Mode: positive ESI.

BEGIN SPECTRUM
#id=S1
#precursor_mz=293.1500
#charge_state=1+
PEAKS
293.150   100 (precursor)
248.128   52 (C14H18NO3+ (loss of CH3NO))
206.081   52 (C11H12NO3+ (loss of C4H9NO))
220.097   25 (C12H14NO3+ (loss of C3H7NO))
205.098   15
223.108   14 (C11H15N2O3+ (loss of C4H6O))
275.137   13
160.076   10 (C10H10NO+)
229.122   9
230.118   8 (C14H16NO2+ (loss of CH5NO2))
159.117   7 (C12H15+)
201.128   7 (C14H17O+ (loss of CH4N2O3))
187.112   7 (C13H15O+)
124.076   7 (C7H10NO+)
173.096   7 (C12H13O+)
145.101   6 (C11H13+)
276.123   6 (C15H18NO4+ (loss of NH3))
136.076   6 (C8H10NO+)
END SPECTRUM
Ion formula C15H21N2O4+; adduct and structure open. A better scan would help confirm this. Estimated probability 0.90. Eluted at 4.5 min.

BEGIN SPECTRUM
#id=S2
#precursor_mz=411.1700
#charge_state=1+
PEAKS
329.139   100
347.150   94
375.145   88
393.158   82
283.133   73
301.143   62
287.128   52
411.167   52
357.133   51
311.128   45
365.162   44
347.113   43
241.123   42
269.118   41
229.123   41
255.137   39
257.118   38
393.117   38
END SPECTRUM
Reads as calcium adduct ion (CaC16H34NO6Cl+). A better scan would help confirm this. Estimated probability 0.71. Eluted at 4.6 min.

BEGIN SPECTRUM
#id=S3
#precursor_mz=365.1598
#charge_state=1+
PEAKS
365.161   100 (precursor)
347.151   68
301.143   58 (C18H21O4+ (loss of CH2O2 + H2O))
329.139   50 (C19H21O5+ (loss of 2 H2O))
283.133   48 (C18H19O3+ (loss of CH6O4))
255.138   42 (C17H19O2+)
347.113   41
319.155   38 (C18H23O5+ (loss of CH2O2))
301.107   36 (C17H17O5+ (loss of C2H8O2))
241.122   36 (C16H17O2+)
273.147   34
319.117   32 (C17H19O6+ (loss of C2H6O))
227.107   32 (C15H15O2+)
259.133   30 (C16H19O3+)
171.117   30 (C13H15+)
157.101   29 (C12H13+)
199.112   29 (C14H15O+)
213.128   28 (C15H17O+)
END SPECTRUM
Likely formula C19H24O7 ([M+H]+, ion C19H25O7+). Estimated probability 0.90. Eluted at 4.6 min.

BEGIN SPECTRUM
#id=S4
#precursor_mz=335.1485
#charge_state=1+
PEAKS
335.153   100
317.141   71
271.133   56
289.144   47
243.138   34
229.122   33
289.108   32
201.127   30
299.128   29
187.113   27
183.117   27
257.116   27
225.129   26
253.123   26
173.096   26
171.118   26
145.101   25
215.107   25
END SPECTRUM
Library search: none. No formula scored well. Mass differences fit 2 H2O to 299.128, CH2O2 to 289.144, C2H6O to 289.108, CH2O2 + H2O to 271.133. Low-mass fragments fit 171.118 C13H15+, 145.101 C11H13+. Eluted at 4.6 min.

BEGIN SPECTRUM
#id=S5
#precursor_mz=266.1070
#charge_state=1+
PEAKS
182.050   100 (C6H8N5S+ (loss of C5H8O))
266.107   55 (precursor)
248.096   17 (C11H14N5S+ (loss of H2O))
231.070   8 (C11H11N4S+ (loss of H2O + NH3))
194.050   4
134.046   3
165.023   3
205.054   2
176.107   2
END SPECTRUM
Likely CSc1nc(NCC=C(C)CO)c2[nH]cnc2n1 (C11H15N5OS, [M+H]+). Class: Imidazopyrimidines. Estimated probability 0.80. Eluted at 4.6 min.
Ranked candidates for C11H15N5OS [M+H]+: CSc1nc(NCC=C(C)CO)c2[nH]cnc2n1: 80%; something else: 20%

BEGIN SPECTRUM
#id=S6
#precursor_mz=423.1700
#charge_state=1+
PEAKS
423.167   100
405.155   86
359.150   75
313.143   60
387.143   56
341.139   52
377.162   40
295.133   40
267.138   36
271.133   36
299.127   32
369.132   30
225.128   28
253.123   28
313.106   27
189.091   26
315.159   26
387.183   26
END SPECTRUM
Reads as metal adduct ion. Estimated probability 0.59. Eluted at 4.7 min.

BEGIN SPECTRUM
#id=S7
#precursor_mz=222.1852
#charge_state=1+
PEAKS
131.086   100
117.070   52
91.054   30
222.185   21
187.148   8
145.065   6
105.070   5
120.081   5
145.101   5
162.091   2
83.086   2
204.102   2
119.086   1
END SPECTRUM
Ion formula C14H24NO+; adduct and structure open. Eluted at 4.7 min.

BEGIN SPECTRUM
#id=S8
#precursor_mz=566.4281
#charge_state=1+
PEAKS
566.427   100 (precursor)
548.417   47 (C30H54N5O4+ (loss of H2O))
114.091   32 (C6H12NO+)
209.165   28 (C12H21N2O+)
322.249   20 (C18H32N3O2+)
435.333   19 (C24H43N4O3+)
228.160   10 (C12H22NO3+)
226.192   10 (C12H24N3O+)
96.081   9 (C6H10N+)
113.107   5 (C6H13N2+)
339.275   4 (C18H35N4O2+)
227.175   4 (C12H23N2O2+)
321.265   2
453.344   2 (C24H45N4O4+)
341.244   2 (C18H33N2O4+)
434.350   2
297.167   2
184.074   2
END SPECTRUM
Tentatively O=C1CCCCCNC(=O)CCCCCNC(=O)CCCCCNC(=O)CCCCCNC(=O)CCCCCN1 (C30H55N5O5, [M+H]+). Estimated probability 0.58. Eluted at 4.7 min.
Ranked candidates for C30H55N5O5 [M+H]+: O=C1CCCCCNC(=O)CCCCCNC(=O)CCCCCNC(=O)CCCCCNC(=O)CCCCCN1: 58%; something else: 42%

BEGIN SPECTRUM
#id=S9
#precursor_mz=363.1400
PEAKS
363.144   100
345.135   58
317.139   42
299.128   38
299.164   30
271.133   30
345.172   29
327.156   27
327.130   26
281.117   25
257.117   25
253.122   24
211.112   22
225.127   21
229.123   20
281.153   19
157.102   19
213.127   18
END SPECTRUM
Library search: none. No formula scored well. Low-mass fragments fit 157.102 C12H13+. Eluted at 4.8 min.

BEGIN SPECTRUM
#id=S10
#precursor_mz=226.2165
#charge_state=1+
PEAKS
226.217   100 (precursor)
90.091   68 (C4H12NO+)
158.154   59 (C9H20NO+ (loss of C5H8))
156.139   18 (C9H18NO+ (loss of C5H10))
102.091   9 (C5H12NO+)
91.054   4 (C7H7+)
208.135   4
84.081   4 (C5H10N+)
190.087   3
194.081   2
138.091   2
149.096   2
166.086   1
134.096   1
208.101   1
88.076   1
180.101   1
184.043   1
END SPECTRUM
Likely formula C14H27NO ([M+H]+, ion C14H28NO+). Estimated probability 0.70. Eluted at 4.8 min.

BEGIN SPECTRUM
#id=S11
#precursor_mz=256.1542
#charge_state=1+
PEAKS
256.155   100 (precursor)
238.180   57
224.128   32 (C12H18NO3+ (loss of CH4O))
206.118   27 (C12H16NO2+ (loss of CH6O2))
178.123   21 (C11H16NO+ (loss of C2H6O3))
164.107   18 (C10H14NO+ (loss of C3H8O3))
238.123   17
107.086   16 (C8H11+)
121.101   14 (C9H13+)
238.144   12 (C13H20NO3+ (loss of H2O))
93.070   12 (C7H9+)
196.097   11 (C10H14NO3+ (loss of C3H8O))
178.086   11 (C10H12NO2+ (loss of C3H10O2))
152.107   11 (C9H14NO+)
220.169   9
135.117   9 (C10H15+)
95.086   9 (C7H11+)
136.076   9 (C8H10NO+)
END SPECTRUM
Likely formula C13H21NO4 ([M+H]+, ion C13H22NO4+). Estimated probability 0.81. Eluted at 4.8 min.

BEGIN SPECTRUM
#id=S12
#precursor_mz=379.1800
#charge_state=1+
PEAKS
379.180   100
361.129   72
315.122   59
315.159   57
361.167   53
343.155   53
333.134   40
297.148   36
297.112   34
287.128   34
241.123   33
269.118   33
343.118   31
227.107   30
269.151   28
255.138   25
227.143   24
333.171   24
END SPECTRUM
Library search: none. No formula scored well. Eluted at 4.8 min.

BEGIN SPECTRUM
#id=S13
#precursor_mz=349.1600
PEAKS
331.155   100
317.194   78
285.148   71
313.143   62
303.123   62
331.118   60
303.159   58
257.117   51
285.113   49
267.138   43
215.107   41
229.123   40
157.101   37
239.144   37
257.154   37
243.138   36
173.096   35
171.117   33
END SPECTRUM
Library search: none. No formula scored well. Low-mass fragments fit 171.117 C13H15+, 157.101 C12H13+. Eluted at 4.8 min.

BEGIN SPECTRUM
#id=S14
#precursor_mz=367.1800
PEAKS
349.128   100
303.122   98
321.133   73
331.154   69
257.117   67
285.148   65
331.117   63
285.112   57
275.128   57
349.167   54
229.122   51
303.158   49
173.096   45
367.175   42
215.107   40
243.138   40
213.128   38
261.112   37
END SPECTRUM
Reads as calcium adduct ion (CaC18H31O5+). Estimated probability 0.52. Eluted at 4.9 min.

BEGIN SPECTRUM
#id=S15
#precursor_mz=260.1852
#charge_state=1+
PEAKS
219.099   100
155.107   97 (C9H15O2+)
113.060   46 (C6H9O2+)
197.117   37 (C11H17O3+ (loss of C2H9NO))
179.107   22 (C11H15O2+ (loss of C2H11NO2))
242.082   19
225.112   19
105.070   12 (C8H9+)
219.059   12
214.126   12
123.117   11 (C9H15+)
215.130   11
207.102   10
242.190   10
END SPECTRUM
Best ion formula, uncertain: C13H26NO4+. Estimated probability 0.64. Eluted at 4.9 min.

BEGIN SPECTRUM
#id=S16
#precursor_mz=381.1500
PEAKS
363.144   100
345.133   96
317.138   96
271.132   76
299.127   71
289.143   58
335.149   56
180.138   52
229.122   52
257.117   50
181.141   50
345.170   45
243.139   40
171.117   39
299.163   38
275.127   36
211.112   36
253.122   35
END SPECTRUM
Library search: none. No formula scored well. Low-mass fragments fit 171.117 C13H15+. Eluted at 4.9 min.

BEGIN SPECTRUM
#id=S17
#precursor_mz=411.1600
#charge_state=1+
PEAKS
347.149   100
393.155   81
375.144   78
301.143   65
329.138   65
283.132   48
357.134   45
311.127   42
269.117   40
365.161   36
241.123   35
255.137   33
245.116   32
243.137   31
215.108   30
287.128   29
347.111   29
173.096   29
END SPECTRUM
Reads as metal adduct ion. Estimated probability 0.66. Eluted at 4.9 min.

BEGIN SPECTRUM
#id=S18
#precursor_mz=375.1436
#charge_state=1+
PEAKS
359.149   100
313.143   95 (C19H21O4+ (loss of CH2O3))
359.201   63
285.148   57 (C18H21O3+ (loss of C2H2O4))
331.154   56 (C19H23O5+ (loss of CO2))
295.132   52 (C19H19O3+ (loss of CH4O4))
206.118   50
341.138   50
271.132   48 (C17H19O3+)
207.120   48
267.137   34 (C18H19O2+)
253.121   32 (C17H17O2+)
107.086   32 (C8H11+)
239.143   32 (C17H19O+)
225.128   31 (C16H17O+)
257.117   31 (C16H17O3+)
197.133   30 (C15H17+)
331.117   30 (C18H19O6+ (loss of C2H4O))
END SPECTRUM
Ion formula C20H23O7+; adduct and structure open. This ion alone may not settle the call. Estimated probability 0.96. Eluted at 4.9 min.

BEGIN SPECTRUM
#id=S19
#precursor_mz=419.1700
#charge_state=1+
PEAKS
419.171   100 (precursor)
401.161   38
355.154   31 (C21H23O5+ (loss of CH2O2 + H2O))
383.148   24 (C22H23O6+ (loss of 2 H2O))
373.165   19 (C21H25O6+ (loss of CH2O2))
327.160   17 (C20H23O4+ (loss of C2H4O4))
337.144   16 (C21H21O4+ (loss of CH6O4))
295.132   14 (C19H19O3+)
253.123   14 (C17H17O2+)
299.127   14 (C18H19O4+)
309.147   13 (C20H21O3+)
313.142   13
341.141   13
327.121   13
159.081   12 (C11H11O+)
187.112   12 (C13H15O+)
215.106   12 (C14H15O2+)
201.091   12 (C13H13O2+)
END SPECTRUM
Ion formula C22H27O8+; adduct and structure open. Estimated probability 0.99. Eluted at 4.9 min.

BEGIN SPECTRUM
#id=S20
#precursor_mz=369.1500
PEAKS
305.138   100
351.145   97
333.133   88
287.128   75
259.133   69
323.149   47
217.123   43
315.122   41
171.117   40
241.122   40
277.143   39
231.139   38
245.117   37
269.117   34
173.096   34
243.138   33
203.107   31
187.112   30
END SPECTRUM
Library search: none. No formula scored well. Low-mass fragments fit 171.117 C13H15+. Eluted at 5.0 min.

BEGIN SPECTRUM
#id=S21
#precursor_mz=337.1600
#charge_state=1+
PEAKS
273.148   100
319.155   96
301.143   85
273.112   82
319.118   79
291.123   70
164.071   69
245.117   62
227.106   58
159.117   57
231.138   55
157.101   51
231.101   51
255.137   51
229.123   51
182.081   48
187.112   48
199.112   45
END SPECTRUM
Reads as calcium adduct ion (CaC13H31NO4S+). Estimated probability 0.70. Eluted at 5.0 min.

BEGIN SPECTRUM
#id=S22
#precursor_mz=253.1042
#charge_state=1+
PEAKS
253.104   100 (precursor)
193.084   40 (C9H14NaO3+ (loss of C2H4O2))
235.131   11
161.096   10 (C11H13O+ (loss of H5NaO4))
217.123   9
189.127   9
133.101   8 (C10H13+)
207.101   8
189.092   8
151.075   7 (C9H11O2+)
119.086   7 (C9H11+)
235.095   7 (C11H16NaO4+ (loss of H2O))
105.070   7 (C8H9+)
107.086   7 (C8H11+)
175.112   6
147.080   6 (C10H11O+)
191.107   6
165.091   5 (C10H13O2+ (loss of CH5NaO3))
END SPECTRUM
Likely formula C11H18O5 ([M+Na]+, ion C11H18NaO5+). Estimated probability 0.81. Eluted at 5.0 min.

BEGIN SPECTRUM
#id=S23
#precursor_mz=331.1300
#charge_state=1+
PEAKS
331.128   100 (precursor)
313.117   34
285.122   16 (C16H17N2O3+ (loss of CH2O2))
257.093   11 (C14H13N2O3+ (loss of C3H6O2))
271.108   9 (C15H15N2O3+ (loss of C2H4O2))
229.098   9
257.130   8
303.133   8 (C16H19N2O4+ (loss of CO))
162.055   7 (C9H8NO2+)
189.066   7 (C10H9N2O2+)
295.106   7
275.140   7 (C15H19N2O3+ (loss of C2O2))
243.112   6 (C14H15N2O2+ (loss of C3H4O3))
215.083   5
285.149   5
267.115   4
215.118   4 (C13H15N2O+)
239.144   3
END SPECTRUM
Ion formula C17H19N2O5+; adduct and structure open. Estimated probability 0.99. Eluted at 5.0 min.

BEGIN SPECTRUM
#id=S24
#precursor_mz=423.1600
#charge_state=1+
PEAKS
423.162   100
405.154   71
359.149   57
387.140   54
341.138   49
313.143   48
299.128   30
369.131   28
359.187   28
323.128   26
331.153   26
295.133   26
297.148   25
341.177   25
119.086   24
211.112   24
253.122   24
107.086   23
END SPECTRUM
Reads as calcium adduct ion (CaC16H33NO7S+). A better scan would help confirm this. Estimated probability 0.80. Eluted at 5.0 min.

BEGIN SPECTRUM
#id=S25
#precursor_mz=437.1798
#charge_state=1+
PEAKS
266.136   100
437.182   63 (precursor)
419.175   62
401.160   53 (C22H25O7+ (loss of 2 H2O))
355.154   43 (C21H23O5+ (loss of CH6O4))
373.168   40
313.143   37 (C19H21O4+)
337.142   31 (C21H21O4+)
327.158   30 (C20H23O4+)
309.147   27
299.127   27 (C18H19O4+)
267.138   27
383.149   25 (C22H23O6+ (loss of 3 H2O))
229.122   24 (C15H17O2+)
373.127   24 (C20H21O7+ (loss of C2H8O2))
331.154   21 (C19H23O5+)
223.112   20 (C16H15O+)
253.123   20 (C17H17O2+)
END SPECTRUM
Likely formula C22H28O9 ([M+H]+, ion C22H29O9+). Estimated probability 0.85. Eluted at 5.0 min.

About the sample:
Source given for the study: environmental samples
Acquired on: Q Exactive
Extract: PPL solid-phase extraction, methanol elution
Material: seawater dissolved organic matter
Method: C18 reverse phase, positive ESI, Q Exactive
Latitude and longitude as deposited: 34.85 N, 121.56 W
Dataset: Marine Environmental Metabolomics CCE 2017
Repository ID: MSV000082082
